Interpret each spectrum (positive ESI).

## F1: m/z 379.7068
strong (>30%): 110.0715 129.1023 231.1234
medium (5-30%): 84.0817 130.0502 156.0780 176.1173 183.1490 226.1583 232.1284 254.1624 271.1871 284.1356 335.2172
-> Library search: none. Formula: undetermined. Small ions: 130.0502 C5H8NO3+, 129.1023 C6H13N2O+, 110.0715 C5H8N3+. RT 0.7 min.

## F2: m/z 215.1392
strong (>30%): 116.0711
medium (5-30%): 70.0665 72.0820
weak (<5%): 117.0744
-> Tentative composition C10H19N2O3+. The call may need more than this one scan. (p = 0.76). RT 0.4 min.
Candidates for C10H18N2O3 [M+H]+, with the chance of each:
  Valylproline, CC(C)C(N)C(=O)N1CCCC1C(=O)O: 0.54
  something else: 0.46
Fragment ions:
  116.0711 C5H10NO2+

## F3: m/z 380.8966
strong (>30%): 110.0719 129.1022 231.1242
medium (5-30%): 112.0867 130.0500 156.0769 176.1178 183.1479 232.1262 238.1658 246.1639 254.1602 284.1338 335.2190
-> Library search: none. Formula: undetermined. Small ions: 156.0769 C6H10N3O2+, 130.0500 C5H8NO3+, 129.1022 C6H13N2O+, 112.0867 C5H10N3+. RT 0.3 min.

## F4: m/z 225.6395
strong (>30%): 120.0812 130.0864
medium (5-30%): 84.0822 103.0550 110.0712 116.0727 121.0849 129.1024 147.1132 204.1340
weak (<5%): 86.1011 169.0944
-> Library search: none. Formula: undetermined. RT 0.8 min.

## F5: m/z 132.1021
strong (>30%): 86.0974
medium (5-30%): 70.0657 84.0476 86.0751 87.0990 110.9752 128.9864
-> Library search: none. Formula: undetermined. Mass differences fit CH2O2 to 86.0974. Small ions: 70.0657 C4H8N+. RT 0.3 min.

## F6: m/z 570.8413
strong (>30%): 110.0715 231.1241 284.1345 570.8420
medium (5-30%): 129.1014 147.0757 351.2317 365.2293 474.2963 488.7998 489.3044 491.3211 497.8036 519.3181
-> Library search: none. Formula: undetermined. Small ions: 110.0715 C5H8N3+. RT 0.4 min.

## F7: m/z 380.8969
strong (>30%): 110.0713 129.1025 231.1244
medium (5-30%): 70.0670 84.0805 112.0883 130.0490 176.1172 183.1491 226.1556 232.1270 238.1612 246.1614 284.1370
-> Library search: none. Formula: undetermined. Small ions: 129.1025 C6H13N2O+, 110.0713 C5H8N3+, 84.0805 C5H10N+. RT 0.9 min.

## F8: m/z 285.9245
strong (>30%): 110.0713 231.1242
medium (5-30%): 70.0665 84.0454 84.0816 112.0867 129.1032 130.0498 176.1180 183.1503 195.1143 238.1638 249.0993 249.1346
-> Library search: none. Formula: undetermined. RT 0.9 min.

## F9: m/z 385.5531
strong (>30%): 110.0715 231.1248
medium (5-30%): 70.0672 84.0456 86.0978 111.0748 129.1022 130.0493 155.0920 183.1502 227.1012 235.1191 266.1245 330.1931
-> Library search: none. Formula: undetermined. Small ions: 130.0493 C5H8NO3+, 129.1022 C6H13N2O+, 110.0715 C5H8N3+. RT 1.0 min.

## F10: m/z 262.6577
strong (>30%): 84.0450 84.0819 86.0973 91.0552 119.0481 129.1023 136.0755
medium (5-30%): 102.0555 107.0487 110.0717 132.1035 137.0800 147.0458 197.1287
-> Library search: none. Formula: undetermined. RT 0.8 min.

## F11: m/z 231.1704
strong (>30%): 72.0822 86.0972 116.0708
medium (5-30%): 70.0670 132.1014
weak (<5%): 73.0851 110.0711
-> Tentative composition C11H23N2O3+. The call may need more than this one scan. RT 1.1 min.

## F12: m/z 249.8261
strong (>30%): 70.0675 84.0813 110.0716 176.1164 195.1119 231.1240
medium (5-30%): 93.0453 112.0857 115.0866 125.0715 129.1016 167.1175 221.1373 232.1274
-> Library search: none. Formula: undetermined. RT 0.4 min.

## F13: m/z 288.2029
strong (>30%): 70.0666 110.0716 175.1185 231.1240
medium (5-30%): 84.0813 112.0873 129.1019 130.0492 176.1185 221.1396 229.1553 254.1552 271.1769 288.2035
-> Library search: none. Formula: undetermined. Mass differences fit NH3 to 271.1769. Small ions: 110.0716 C5H8N3+, 84.0813 C5H10N+. RT 0.4 min.

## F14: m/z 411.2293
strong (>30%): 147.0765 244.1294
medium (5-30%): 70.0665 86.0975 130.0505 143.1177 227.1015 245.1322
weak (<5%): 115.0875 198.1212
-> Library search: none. Formula: undetermined. Small ions: 147.0765 C5H11N2O3+, 143.1177 C7H15N2O+, 130.0505 C5H8NO3+. RT 1.3 min.

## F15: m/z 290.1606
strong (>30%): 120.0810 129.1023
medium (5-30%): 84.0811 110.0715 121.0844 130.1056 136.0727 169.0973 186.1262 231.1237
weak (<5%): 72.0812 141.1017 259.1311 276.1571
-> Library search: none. Formula: undetermined. Small ions: 169.0973 C8H13N2O2+, 129.1023 C6H13N2O+, 110.0715 C5H8N3+, 84.0811 C5H10N+. RT 1.0 min.

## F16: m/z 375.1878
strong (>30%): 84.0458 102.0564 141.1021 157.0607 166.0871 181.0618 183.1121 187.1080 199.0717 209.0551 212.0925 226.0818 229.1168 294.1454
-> Tentatively Glu-Asn-Leu, CC(C)CC(NC(=O)C(CC(N)=O)NC(=O)C(N)CCC(=O)O)C(=O)O or a related isomer (C15H26N4O7, [M+H]+). (p = 0.51). RT 0.8 min.
Candidates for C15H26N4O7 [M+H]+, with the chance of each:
  Glu-Asn-Leu, CC(C)CC(NC(=O)C(CC(N)=O)NC(=O)C(N)CCC(=O)O)C(=O)O: 0.21
  Glu-Asn-Ile, CCC(C)C(NC(=O)C(CC(N)=O)NC(=O)C(N)CCC(=O)O)C(=O)O: 0.07
  something else: 0.72
Fragment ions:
  141.1021 C7H13N2O+
  157.0607 C6H9N2O3+
  166.0871 C9H12NO2+
  181.0618 C8H9N2O3+
  183.1121 C9H15N2O2+
  187.1080 C8H15N2O3+
  199.0717 C8H11N2O4+
  212.0925 C10H14NO4+
  226.0818 C9H12N3O4+
  294.1454 C14H20N3O4+

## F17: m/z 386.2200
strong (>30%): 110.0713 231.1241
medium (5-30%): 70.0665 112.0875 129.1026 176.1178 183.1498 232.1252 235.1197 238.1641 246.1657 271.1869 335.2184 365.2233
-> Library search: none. Formula: undetermined. Small ions: 129.1026 C6H13N2O+, 110.0713 C5H8N3+. RT 1.4 min.

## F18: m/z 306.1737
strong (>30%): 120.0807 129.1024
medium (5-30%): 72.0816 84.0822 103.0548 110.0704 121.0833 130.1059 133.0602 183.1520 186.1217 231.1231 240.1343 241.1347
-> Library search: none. Formula: undetermined. Small ions: 120.0807 C8H10N+, 103.0548 C8H7+. RT 1.2 min.

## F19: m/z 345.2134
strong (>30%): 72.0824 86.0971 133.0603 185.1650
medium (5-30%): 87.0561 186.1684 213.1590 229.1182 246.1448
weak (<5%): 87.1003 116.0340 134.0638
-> Likely formula C15H28N4O5 ([M+H]+, ion C15H29N4O5+). (p = 1.00). RT 0.6 min.
Candidates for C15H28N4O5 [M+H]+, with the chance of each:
  Val-Leu-Asn, CC(C)CC(NC(=O)C(N)C(C)C)C(=O)NC(CC(N)=O)C(=O)O: 0.21
  Val-Ile-Asn, CCC(C)C(NC(=O)C(N)C(C)C)C(=O)NC(CC(N)=O)C(=O)O: 0.08
  something else: 0.71
Fragment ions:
  86.0971 C5H12N+
  87.0561 C3H7N2O+
  116.0340 C4H6NO3+
  133.0603 C4H9N2O3+
  185.1650 C10H21N2O+
  213.1590 C11H21N2O2+
  229.1182 C10H17N2O4+
  246.1448 C10H20N3O4+

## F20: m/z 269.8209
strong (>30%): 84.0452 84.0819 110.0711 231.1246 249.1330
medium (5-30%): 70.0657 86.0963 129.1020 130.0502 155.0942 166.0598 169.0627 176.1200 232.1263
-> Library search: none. Formula: undetermined. RT 0.7 min.

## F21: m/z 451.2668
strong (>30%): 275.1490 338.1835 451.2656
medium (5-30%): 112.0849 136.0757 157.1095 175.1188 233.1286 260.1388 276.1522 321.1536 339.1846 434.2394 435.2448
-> Tentatively Arg-Tyr-Ile, CCC(C)C(NC(=O)C(Cc1ccc(O)cc1)NC(=O)C(N)CCCN=C(N)N)C(=O)O or a related isomer (C21H34N6O5, [M+H]+). Class: Polypeptides. (p = 0.52). RT 1.6 min.
Fragment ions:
  136.0757 C8H10NO+
  175.1188 C6H15N4O2+
  233.1286 C13H17N2O2+
  260.1388 C14H18N3O2+
  338.1835 C15H24N5O4+
  434.2394 C21H32N5O5+
  451.2656 C21H35N6O5+ precursor

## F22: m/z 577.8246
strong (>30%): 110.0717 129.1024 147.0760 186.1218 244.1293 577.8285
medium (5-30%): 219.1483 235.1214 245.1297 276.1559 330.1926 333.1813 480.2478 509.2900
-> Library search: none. Formula: undetermined. Small ions: 147.0760 C5H11N2O3+, 129.1024 C6H13N2O+. RT 1.1 min.

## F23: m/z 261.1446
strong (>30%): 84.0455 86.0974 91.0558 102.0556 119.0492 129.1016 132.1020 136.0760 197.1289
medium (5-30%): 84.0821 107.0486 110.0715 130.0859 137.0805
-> Likely formula C11H20N2O5 ([M+H]+, ion C11H21N2O5+). (p = 1.00). RT 0.7 min.
Fragment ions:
  86.0974 C5H12N+
  102.0556 C4H8NO2+
  107.0486 C7H7O+
  119.0492 C8H7O+
  129.1016 C6H13N2O+
  130.0859 C6H12NO2+
  132.1020 C6H14NO2+
  136.0760 C8H10NO+
  197.1289 C10H17N2O2+

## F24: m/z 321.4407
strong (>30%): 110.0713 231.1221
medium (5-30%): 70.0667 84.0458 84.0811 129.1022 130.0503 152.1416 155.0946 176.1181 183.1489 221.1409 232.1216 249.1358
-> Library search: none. Formula: undetermined. Small ions: 110.0713 C5H8N3+, 84.0811 C5H10N+. RT 0.8 min.

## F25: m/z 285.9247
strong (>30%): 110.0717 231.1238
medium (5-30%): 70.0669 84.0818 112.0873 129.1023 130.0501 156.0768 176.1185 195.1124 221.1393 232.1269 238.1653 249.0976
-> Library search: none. Formula: undetermined. RT 0.3 min.

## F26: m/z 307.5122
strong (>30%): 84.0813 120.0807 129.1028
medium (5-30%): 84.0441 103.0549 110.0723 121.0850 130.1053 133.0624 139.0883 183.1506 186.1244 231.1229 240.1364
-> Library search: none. Formula: undetermined. Small ions: 103.0549 C8H7+, 84.0813 C5H10N+, 84.0441 C4H6NO+. RT 1.2 min.

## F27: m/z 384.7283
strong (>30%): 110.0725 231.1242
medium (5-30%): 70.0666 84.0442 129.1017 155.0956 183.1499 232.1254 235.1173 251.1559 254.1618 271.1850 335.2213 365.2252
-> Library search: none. Formula: undetermined. Small ions: 84.0442 C4H6NO+. RT 0.9 min.

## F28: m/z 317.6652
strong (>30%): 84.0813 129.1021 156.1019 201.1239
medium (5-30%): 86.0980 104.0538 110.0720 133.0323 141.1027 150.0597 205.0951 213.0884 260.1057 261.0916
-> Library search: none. Formula: undetermined. Small ions: 84.0813 C5H10N+. RT 1.4 min.

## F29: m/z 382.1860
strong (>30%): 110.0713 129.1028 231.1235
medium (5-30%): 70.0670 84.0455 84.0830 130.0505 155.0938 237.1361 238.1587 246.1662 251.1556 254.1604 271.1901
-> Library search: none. Formula: undetermined. Small ions: 130.0505 C5H8NO3+, 129.1028 C6H13N2O+, 110.0713 C5H8N3+. RT 1.6 min.

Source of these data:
Source given for the study: food fermentation metagenome
Mass spectrometer: maXis
This injection: extract: ethanol; food item: havarti cheese; method: C18 RP-UHPLC, positive mode, maXis Impact; material: havarti cheese
Data set: GFOP - Food - Plate6 chocolate tea egg
MassIVE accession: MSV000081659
